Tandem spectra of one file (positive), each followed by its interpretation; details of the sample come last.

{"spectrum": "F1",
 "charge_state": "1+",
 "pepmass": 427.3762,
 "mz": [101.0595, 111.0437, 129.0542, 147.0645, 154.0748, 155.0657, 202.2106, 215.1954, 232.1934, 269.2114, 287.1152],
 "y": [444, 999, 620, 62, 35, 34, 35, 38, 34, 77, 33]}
C26H51O4+; most likely C26H50O4 as [M+H]+. No structure assigned. RT 109 s.
Possible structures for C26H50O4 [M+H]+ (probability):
bis(8-methylnonyl) hexanedioate, CC(C)CCCCCCCOC(=O)CCCCC(=O)OCCCCCCCC(C)C (0.21)
didecyl hexanedioate, CCCCCCCCCCOC(=O)CCCCC(=O)OCCCCCCCCCC (0.08)
bis(5-methyl-2-propan-2-ylhexyl) hexanedioate, CC(C)CCC(COC(=O)CCCCC(=O)OCC(CCC(C)C)C(C)C)C(C)C (0.03)
other (0.68)
Assigned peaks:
269.2114: C16H29O3+ loss of C10H22O
147.0645: C6H11O4+
129.0542: C6H9O3+
111.0437: C6H7O2+
101.0595: C5H9O2+

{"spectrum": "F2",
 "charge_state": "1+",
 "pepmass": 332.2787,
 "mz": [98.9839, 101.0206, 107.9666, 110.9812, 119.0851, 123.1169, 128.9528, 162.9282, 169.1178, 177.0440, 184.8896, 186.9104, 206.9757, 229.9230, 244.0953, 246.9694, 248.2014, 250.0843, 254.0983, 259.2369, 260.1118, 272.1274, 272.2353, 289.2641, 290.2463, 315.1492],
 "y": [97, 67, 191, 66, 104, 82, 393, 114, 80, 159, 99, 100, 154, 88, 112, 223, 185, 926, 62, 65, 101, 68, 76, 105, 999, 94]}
Low-mass fragments fit 123.1169 C9H15+, 119.0851 C9H11+. RT 17 s.

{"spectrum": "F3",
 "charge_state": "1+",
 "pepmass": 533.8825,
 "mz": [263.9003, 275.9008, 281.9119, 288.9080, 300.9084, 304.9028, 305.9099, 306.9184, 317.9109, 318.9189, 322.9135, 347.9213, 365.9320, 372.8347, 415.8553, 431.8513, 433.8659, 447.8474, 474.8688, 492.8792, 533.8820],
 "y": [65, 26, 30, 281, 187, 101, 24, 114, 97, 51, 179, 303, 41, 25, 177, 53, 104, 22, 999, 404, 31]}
Likely inorganic or metal-containing ion. RT 30 s.

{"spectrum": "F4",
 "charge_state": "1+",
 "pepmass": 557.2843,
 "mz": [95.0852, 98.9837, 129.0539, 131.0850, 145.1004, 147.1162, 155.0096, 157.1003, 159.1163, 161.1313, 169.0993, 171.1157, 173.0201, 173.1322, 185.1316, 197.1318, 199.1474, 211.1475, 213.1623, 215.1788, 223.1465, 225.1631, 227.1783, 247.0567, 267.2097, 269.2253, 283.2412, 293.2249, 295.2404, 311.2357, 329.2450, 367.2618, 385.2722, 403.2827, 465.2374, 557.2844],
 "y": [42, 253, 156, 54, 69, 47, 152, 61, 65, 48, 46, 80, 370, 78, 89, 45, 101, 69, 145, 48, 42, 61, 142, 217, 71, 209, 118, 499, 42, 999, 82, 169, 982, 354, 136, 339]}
Likely the lipid LPG 22:6 (C28H45O9P, [M+H]+). RT 175 s.
Assigned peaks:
557.2844: C28H46O9P+ (precursor)
465.2374: C25H38O6P+ loss of C3H8O3
403.2827: C25H39O4+ loss of C3H7O5P
385.2722: C25H37O3+ loss of C3H9O6P
367.2618: C25H35O2+ loss of C3H11O7P
329.2450: C22H33O2+
311.2357: C22H31O+
295.2404: C22H31+
293.2249: C22H29+
283.2412: C21H31+
269.2253: C20H29+
267.2097: C20H27+
247.0567: C6H16O8P+
227.1783: C17H23+
225.1631: C17H21+
223.1465: C17H19+
215.1788: C16H23+
213.1623: C16H21+
211.1475: C16H19+
199.1474: C15H19+
197.1318: C15H17+
185.1316: C14H17+
173.1322: C13H17+
173.0201: C3H10O6P+
171.1157: C13H15+
161.1313: C12H17+
159.1163: C12H15+
157.1003: C12H13+
155.0096: C3H8O5P+
147.1162: C11H15+
145.1004: C11H13+
131.0850: C10H11+
129.0539: C6H9O3+
98.9837: H4O4P+
95.0852: C7H11+

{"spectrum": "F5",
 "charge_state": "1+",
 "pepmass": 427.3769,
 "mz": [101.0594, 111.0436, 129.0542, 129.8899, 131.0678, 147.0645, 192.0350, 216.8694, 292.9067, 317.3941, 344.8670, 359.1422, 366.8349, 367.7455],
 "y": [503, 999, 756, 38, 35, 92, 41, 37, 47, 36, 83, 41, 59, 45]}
C26H51O4+; most likely C26H50O4 as [M+H]+. No structure assigned. RT 45 s.
Possible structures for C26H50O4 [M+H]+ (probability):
bis(8-methylnonyl) hexanedioate, CC(C)CCCCCCCOC(=O)CCCCC(=O)OCCCCCCCC(C)C (0.21)
didecyl hexanedioate, CCCCCCCCCCOC(=O)CCCCC(=O)OCCCCCCCCCC (0.08)
bis(5-methyl-2-propan-2-ylhexyl) hexanedioate, CC(C)CCC(COC(=O)CCCCC(=O)OCC(CCC(C)C)C(C)C)C(C)C (0.03)
other (0.68)
Assigned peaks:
147.0645: C6H11O4+
129.0542: C6H9O3+
111.0436: C6H7O2+
101.0594: C5H9O2+

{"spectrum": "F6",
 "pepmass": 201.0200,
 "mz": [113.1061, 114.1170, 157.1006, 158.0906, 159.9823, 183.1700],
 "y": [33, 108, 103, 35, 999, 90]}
Tentative formulas, best first: C8H9O4S+ (score 0.19, explains 34%). RT 39 s.

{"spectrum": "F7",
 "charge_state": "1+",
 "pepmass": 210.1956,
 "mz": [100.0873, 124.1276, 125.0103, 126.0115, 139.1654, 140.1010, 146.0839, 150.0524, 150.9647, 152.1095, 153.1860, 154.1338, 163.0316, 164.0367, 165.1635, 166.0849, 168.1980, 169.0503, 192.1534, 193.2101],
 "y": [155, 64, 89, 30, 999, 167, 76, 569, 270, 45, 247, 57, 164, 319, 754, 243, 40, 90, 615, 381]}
Low-mass fragments fit 165.1635 C12H21+. RT 75 s.

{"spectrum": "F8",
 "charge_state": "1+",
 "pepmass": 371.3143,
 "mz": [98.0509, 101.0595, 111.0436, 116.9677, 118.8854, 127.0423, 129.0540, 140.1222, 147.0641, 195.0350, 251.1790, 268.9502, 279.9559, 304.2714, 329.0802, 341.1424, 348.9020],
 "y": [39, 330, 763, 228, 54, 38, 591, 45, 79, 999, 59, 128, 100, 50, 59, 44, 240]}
Composition C22H43O4+; not identified further. Some main peaks are unassigned, so the spectrum may be mixed. RT 57 s.

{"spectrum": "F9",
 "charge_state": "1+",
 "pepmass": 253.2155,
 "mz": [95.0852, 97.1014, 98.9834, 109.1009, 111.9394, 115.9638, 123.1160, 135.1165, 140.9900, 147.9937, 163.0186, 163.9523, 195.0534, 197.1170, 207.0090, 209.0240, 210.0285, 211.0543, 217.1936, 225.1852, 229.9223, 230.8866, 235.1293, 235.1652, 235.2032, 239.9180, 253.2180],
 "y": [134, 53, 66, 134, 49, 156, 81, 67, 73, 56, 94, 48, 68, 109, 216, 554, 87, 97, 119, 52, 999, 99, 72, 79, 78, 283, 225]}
Low-mass fragments fit 135.1165 C10H15+, 123.1160 C9H15+, 109.1009 C8H13+, 97.1014 C7H13+, 95.0852 C7H11+. RT 70 s.

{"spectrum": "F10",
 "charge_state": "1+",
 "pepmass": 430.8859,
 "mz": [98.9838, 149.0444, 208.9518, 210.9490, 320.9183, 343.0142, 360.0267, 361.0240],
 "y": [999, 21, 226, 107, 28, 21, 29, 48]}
Likely inorganic or metal-containing ion. RT 6 s.

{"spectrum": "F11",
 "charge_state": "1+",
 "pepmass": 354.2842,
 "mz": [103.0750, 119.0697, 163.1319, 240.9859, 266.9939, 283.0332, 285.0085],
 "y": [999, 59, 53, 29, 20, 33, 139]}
Ion formula probably C17H40NO6+. RT 86 s.
Possible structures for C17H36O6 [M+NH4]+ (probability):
CCCCOCCOCCOCOCCOCCOCCCC (0.50)
other (0.50)
Assigned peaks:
163.1319: C8H19O3+ loss of C9H21NO3
119.0697: C5H11O3+
103.0750: C5H11O2+

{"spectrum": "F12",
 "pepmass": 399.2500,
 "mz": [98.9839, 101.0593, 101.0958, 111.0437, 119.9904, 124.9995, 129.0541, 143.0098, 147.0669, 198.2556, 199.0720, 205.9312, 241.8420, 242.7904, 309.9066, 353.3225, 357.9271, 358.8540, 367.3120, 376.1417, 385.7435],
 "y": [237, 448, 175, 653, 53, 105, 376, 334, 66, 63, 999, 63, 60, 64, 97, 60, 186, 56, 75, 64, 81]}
Tentatively Tri(butoxyethyl)phosphate, CCCCOCCOP(=O)(OCCOCCCC)OCCOCCCC or a related isomer (C18H39O7P, [M+H]+). RT 124 s.
Possible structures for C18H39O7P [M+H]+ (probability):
Tri(butoxyethyl)phosphate, CCCCOCCOP(=O)(OCCOCCCC)OCCOCCCC (0.45)
other (0.55)
Assigned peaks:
199.0720: C6H16O5P+
143.0098: C2H8O5P+
129.0541: C6H9O3+
124.9995: C2H6O4P+
111.0437: C6H7O2+
101.0958: C6H13O+
101.0593: C5H9O2+
98.9839: H4O4P+

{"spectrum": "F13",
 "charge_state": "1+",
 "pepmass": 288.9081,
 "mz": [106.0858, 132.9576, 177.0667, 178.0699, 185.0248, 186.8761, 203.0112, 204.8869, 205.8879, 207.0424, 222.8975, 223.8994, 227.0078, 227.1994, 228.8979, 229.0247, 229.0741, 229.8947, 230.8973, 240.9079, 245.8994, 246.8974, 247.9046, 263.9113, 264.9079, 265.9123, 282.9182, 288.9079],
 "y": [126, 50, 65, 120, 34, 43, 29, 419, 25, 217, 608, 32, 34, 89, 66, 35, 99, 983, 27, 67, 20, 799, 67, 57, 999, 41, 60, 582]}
Likely inorganic or metal-containing ion. RT 32 s.

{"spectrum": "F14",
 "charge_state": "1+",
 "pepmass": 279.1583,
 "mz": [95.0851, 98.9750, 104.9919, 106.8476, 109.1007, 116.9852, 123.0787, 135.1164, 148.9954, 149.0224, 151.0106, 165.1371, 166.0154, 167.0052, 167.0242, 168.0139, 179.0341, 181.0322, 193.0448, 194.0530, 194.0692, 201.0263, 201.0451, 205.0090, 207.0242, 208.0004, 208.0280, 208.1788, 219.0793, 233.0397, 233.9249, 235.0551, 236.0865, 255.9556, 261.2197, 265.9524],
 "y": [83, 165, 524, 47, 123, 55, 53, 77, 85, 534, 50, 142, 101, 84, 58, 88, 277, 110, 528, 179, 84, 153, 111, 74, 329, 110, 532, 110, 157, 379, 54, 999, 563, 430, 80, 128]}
Ion formula probably C16H23O4+. This scan alone may not settle the call. RT 43 s.

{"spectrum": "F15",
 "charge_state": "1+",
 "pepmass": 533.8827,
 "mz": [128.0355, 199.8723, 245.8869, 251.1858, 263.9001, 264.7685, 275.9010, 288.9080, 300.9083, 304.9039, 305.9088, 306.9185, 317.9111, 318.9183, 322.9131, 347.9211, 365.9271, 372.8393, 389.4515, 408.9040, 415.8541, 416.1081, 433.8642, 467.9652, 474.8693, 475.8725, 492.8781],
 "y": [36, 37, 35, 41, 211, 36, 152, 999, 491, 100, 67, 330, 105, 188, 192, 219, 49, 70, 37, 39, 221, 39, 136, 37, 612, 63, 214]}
Likely inorganic or metal-containing ion. RT 97 s.

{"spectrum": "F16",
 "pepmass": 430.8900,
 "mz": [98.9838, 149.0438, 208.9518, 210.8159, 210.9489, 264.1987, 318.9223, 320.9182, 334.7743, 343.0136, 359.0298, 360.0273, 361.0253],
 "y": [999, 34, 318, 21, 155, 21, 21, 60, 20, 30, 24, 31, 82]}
Likely inorganic or metal-containing ion. RT 79 s.

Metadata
Sample origin: Mus musculus
Mass spectrometer: LTQ Orbitrap Velos
Method: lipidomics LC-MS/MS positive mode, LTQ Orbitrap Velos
Material: lung
Time: 4 days
Data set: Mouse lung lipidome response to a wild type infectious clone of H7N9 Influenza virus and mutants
Tags: omics, lipidomics, H7N9
Repository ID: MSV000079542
